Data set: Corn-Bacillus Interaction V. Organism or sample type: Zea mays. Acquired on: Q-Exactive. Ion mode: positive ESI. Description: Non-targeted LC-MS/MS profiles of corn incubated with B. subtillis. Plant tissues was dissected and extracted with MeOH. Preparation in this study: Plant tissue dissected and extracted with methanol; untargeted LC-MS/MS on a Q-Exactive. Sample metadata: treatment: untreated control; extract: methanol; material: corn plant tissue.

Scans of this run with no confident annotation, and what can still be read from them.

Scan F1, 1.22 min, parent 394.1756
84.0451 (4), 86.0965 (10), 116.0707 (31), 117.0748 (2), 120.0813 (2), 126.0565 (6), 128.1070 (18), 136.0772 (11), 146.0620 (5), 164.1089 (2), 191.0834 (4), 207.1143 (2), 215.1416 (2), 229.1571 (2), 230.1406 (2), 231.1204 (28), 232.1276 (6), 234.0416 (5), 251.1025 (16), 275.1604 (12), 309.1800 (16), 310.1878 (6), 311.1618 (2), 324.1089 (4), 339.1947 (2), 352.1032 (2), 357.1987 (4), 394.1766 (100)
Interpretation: Small ions: 120.0813 C8H10N+, 116.0707 C5H10NO2+, 86.0965 C5H12N+, 84.0451 C4H6NO+. Often a marker: 86.0965 (leucine or isoleucine immonium); isomers are possible.

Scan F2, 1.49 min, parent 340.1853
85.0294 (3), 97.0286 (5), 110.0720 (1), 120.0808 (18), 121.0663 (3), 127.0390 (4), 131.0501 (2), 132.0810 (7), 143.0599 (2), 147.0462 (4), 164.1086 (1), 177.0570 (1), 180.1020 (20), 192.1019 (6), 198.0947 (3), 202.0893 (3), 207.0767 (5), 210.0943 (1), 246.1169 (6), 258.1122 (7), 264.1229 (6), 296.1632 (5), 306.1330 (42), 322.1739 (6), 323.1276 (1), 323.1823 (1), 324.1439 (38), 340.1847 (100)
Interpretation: Ion formula probably C14H27N3NaO5+. This ion alone may not settle the call.

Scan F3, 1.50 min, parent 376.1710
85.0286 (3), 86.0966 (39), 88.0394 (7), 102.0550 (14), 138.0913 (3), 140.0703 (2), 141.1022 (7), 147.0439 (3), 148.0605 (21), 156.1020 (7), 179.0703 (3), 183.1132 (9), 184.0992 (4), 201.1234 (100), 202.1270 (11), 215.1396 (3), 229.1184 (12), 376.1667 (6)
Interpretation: [M+H]+ of C15H25N3O8; a weak lead is Asp-Leu-Glu, CC(C)CC(NC(=O)C(N)CC(=O)O)C(=O)NC(CCC(=O)O)C(=O)O or something close to it.
Possible structures for C15H25N3O8 [M+H]+ (probability): 0.11 Asp-Ile-Glu, CCC(C)C(NC(=O)C(N)CC(=O)O)C(=O)NC(CCC(=O)O)C(=O)O | 0.09 Asp-Leu-Glu, CC(C)CC(NC(=O)C(N)CC(=O)O)C(=O)NC(CCC(=O)O)C(=O)O | 0.04 CC(C)CC(NC(=O)CC(N)C(=O)O)C(=O)NC(CCC(=O)O)C(=O)O (in silico) | 0.76 not listed
Peaks: 86.0966 = C5H12N+ | 88.0394 = C3H6NO2+ | 102.0550 = C4H8NO2+ | 141.1022 = C7H13N2O+ | 148.0605 = C5H10NO4+ | 156.1020 = C8H14NO2+ | 183.1132 = C9H15N2O2+ | 201.1234 = C9H17N2O3+ | 229.1184 = C10H17N2O4+

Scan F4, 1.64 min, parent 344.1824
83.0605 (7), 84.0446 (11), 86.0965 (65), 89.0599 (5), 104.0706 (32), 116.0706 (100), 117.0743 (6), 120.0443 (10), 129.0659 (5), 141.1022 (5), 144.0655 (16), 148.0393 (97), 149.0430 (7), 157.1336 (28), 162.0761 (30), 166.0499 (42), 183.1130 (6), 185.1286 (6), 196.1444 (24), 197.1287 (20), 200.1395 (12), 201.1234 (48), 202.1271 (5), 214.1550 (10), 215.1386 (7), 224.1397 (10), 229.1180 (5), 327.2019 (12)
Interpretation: Ion formula probably C15H26N3O6+.
Possible structures for C15H25N3O6 [M+H]+ (probability): 0.15 Asp-Ile-Pro, CCC(C)C(NC(=O)C(N)CC(=O)O)C(=O)N1CCCC1C(=O)O | 0.10 Asp-Leu-Pro, CC(C)CC(NC(=O)C(N)CC(=O)O)C(=O)N1CCCC1C(=O)O | 0.08 Leu-Asp-Pro, CC(C)CC(N)C(=O)NC(CC(=O)O)C(=O)N1CCCC1C(=O)O | 0.06 Glu-Val-Pro, CC(C)C(NC(=O)C(N)CCC(=O)O)C(=O)N1CCCC1C(=O)O | 0.04 Ile-Asp-Pro, CCC(C)C(N)C(=O)NC(CC(=O)O)C(=O)N1CCCC1C(=O)O | 0.57 not listed
Peaks: 83.0605 = C4H7N2+ | 84.0446 = C4H6NO+ | 86.0965 = C5H12N+ | 89.0599 = C4H9O2+ | 104.0706 = C4H10NO2+ | 116.0706 = C5H10NO2+ | 120.0443 = C7H6NO+ | 129.0659 = C5H9N2O2+ | 141.1022 = C7H13N2O+ | 144.0655 = C6H10NO3+ | 148.0393 = C8H6NO2+ | 157.1336 = C8H17N2O+ | 162.0761 = C6H12NO4+ | 166.0499 = C8H8NO3+ | 183.1130 = C9H15N2O2+ | 185.1286 = C9H17N2O2+ | 196.1444 = C10H18N3O+ | 197.1287 = C10H17N2O2+ | 200.1395 = C9H18N3O2+ | 201.1234 = C9H17N2O3+ | 214.1550 = C10H20N3O2+ | 215.1386 = C10H19N2O3+ | 224.1397 = C11H18N3O2+ | 229.1180 = C10H17N2O4+

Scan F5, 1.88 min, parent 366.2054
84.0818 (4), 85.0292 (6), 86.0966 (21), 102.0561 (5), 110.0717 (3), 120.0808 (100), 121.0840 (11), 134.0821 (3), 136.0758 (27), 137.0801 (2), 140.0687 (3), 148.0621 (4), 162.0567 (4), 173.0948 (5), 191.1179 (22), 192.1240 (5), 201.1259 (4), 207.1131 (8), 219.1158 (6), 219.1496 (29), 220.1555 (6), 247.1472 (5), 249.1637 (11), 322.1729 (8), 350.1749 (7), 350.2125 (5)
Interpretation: Small ions: 120.0808 C8H10N+, 86.0966 C5H12N+, 85.0292 C4H5O2+. Often a marker: 120.0808 (phenylalanine immonium), 86.0966 (leucine or isoleucine immonium); isomers are possible. Ranked ion formulas (unconfirmed): C15H32N3O5S+ (score 0.20, explains 85%).

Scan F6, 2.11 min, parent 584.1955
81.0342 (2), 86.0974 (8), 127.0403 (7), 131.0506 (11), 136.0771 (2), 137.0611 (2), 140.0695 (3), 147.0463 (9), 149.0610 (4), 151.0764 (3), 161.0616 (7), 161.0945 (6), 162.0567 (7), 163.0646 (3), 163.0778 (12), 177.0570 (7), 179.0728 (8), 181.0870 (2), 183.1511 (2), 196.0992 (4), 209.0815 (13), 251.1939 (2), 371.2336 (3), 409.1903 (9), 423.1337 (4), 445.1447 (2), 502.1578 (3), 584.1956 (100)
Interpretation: Small ions: 151.0764 C9H11O2+, 86.0974 C5H12N+, 81.0342 C5H5O+. Often a marker: 86.0974 (leucine or isoleucine immonium); isomers are possible.

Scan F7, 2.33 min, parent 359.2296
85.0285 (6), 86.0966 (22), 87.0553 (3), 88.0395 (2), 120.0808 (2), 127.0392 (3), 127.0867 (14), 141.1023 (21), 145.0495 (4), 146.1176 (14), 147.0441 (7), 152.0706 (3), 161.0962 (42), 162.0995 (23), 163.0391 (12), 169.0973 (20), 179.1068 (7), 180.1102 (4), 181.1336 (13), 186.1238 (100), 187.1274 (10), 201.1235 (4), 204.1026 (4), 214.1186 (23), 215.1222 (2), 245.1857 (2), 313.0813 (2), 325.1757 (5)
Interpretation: Small ions: 86.0966 C5H12N+, 85.0285 C4H5O2+. Often a marker: 86.0966 (leucine or isoleucine immonium); isomers are possible. Ranked ion formulas (unconfirmed): C16H31N4O5+ (score 0.09, explains 90%).

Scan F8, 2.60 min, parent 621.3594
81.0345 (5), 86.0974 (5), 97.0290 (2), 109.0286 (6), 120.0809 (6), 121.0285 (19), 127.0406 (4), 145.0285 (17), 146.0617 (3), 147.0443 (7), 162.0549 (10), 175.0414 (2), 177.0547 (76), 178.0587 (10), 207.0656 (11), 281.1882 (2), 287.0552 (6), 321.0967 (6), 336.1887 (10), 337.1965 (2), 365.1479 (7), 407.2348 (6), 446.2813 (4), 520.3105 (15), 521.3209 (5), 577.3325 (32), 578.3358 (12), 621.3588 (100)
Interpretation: Small ions: 120.0809 C8H10N+, 86.0974 C5H12N+, 81.0345 C5H5O+.

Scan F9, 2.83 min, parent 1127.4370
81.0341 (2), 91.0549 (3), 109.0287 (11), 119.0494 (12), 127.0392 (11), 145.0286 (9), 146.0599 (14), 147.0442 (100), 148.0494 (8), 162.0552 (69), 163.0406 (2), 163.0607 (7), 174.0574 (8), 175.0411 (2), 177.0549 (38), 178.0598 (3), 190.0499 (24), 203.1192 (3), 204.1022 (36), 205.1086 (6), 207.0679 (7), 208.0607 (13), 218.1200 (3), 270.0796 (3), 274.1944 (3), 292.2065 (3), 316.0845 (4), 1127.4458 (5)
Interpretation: Small ions: 127.0392 C6H7O3+, 109.0287 C6H5O2+.

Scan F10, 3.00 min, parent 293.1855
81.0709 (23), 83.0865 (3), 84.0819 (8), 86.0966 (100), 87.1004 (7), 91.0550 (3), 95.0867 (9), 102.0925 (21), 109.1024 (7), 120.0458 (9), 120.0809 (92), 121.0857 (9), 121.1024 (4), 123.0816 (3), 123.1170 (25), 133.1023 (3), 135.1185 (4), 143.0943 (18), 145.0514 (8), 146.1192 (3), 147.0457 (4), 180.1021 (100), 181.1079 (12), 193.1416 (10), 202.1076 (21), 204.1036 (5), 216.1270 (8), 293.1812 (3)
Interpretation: [M+H]+ of C16H24N2O3; a weak lead is COC(=O)C(Cc1ccccc1)NC(=O)C(N)CC(C)C or something close to it. Likely class: Carboxylic acids and derivatives.
Possible structures for C16H24N2O3 [M+H]+ (probability): 0.64 COC(=O)C(Cc1ccccc1)NC(=O)C(N)CC(C)C | 0.36 not listed
Peaks: 81.0709 = C6H9+ | 86.0966 = C5H12N+ | 120.0809 = C8H10N+ | 123.1170 = C9H15+ | 180.1021 = C10H14NO2+

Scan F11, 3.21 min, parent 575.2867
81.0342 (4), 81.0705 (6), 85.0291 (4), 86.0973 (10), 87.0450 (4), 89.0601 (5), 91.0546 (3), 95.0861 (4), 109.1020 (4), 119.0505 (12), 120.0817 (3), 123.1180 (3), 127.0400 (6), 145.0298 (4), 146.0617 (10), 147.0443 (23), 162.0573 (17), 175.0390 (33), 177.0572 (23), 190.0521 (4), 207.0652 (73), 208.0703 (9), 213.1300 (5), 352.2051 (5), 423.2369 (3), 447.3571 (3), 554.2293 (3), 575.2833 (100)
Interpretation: Small ions: 127.0400 C6H7O3+, 95.0861 C7H11+, 89.0601 C4H9O2+, 87.0450 C4H7O2+, 86.0973 C5H12N+, 85.0291 C4H5O2+, 81.0705 C6H9+, 81.0342 C5H5O+.

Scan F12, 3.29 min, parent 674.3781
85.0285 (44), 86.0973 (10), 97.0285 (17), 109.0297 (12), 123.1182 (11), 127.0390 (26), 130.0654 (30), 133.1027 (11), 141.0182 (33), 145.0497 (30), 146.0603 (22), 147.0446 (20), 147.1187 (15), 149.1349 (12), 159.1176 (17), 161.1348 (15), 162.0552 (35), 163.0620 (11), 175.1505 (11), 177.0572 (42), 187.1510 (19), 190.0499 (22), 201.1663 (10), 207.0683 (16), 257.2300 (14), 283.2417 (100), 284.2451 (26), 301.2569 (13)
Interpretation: Ion formula probably C33H56NO13+. Likely class: Steroids and steroid derivatives.
Peaks: 85.0285 = C4H5O2+ | 97.0285 = C5H5O2+ | 127.0390 = C6H7O3+ | 141.0182 = C6H5O4+ | 145.0497 = C6H9O4+ | 147.0446 = C9H7O2+ | 159.1176 = C12H15+ | 162.0552 = C9H8NO2+ | 163.0620 = C9H9NO2+• | 177.0572 = C13H7N+• | 190.0499 = C10H8NO3+ | 207.0683 = C14H9NO+• | 283.2417 = C21H31+

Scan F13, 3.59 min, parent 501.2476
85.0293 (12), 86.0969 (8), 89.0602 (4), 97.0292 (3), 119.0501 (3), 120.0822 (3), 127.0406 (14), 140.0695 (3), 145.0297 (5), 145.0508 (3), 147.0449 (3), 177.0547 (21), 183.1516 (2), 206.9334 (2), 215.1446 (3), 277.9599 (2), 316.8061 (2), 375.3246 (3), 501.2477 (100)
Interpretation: Small ions: 97.0292 C5H5O2+, 89.0602 C4H9O2+, 86.0969 C5H12N+, 85.0293 C4H5O2+. Often a marker: 89.0602 (polyethylene glycol unit), 86.0969 (leucine or isoleucine immonium); isomers are possible.

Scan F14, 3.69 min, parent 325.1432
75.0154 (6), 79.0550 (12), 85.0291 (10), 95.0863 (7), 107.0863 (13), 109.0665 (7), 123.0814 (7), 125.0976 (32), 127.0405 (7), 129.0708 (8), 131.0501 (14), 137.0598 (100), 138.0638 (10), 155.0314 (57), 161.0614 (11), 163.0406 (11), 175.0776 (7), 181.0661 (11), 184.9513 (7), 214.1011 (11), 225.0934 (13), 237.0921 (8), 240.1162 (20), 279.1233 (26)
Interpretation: Ion formula probably C20H21O4+.

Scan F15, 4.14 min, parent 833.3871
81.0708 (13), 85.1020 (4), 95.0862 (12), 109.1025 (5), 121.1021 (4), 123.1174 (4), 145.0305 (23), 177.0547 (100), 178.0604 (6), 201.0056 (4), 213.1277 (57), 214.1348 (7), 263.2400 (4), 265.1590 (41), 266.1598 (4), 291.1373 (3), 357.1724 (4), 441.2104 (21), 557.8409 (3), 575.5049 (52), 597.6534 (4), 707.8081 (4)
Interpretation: Small ions: 95.0862 C7H11+, 81.0708 C6H9+.

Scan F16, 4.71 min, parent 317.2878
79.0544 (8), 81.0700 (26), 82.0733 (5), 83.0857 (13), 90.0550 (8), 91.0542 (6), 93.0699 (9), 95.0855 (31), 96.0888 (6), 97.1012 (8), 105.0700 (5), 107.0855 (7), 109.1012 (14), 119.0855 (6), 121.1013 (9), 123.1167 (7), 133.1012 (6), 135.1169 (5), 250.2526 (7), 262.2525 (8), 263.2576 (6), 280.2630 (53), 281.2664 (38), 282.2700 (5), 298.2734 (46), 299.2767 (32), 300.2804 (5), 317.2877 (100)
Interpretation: C18H38NO3+; most likely C18H37NO3 as [M+H]+. No structure assigned. What was isolated is the M+1 isotope of that ion.

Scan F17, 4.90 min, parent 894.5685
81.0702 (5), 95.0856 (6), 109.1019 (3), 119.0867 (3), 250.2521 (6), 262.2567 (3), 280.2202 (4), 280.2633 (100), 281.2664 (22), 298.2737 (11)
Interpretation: Small ions: 95.0856 C7H11+, 81.0702 C6H9+.

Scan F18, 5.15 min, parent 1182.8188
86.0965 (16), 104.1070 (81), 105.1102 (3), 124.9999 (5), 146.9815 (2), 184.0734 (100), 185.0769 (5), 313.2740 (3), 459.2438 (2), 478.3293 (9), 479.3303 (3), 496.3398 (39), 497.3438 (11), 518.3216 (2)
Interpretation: Small ions: 104.1070 C5H14NO+, 86.0965 C5H12N+. Often a marker: 104.1070 (choline); isomers are possible.

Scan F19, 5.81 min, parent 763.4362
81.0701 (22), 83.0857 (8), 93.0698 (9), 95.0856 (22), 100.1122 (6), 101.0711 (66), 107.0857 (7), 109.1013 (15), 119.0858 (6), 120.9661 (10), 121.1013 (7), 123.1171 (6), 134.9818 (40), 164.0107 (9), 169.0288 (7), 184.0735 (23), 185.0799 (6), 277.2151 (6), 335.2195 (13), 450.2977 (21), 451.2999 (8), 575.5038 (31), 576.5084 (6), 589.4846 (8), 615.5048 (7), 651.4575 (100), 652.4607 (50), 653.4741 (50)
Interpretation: Small ions: 123.1171 C9H15+, 121.1013 C9H13+, 119.0858 C9H11+, 109.1013 C8H13+, 107.0857 C8H11+, 101.0711 C4H9N2O+, 100.1122 C6H14N+, 95.0856 C7H11+, 93.0698 C7H9+, 83.0857 C6H11+, 81.0701 C6H9+.
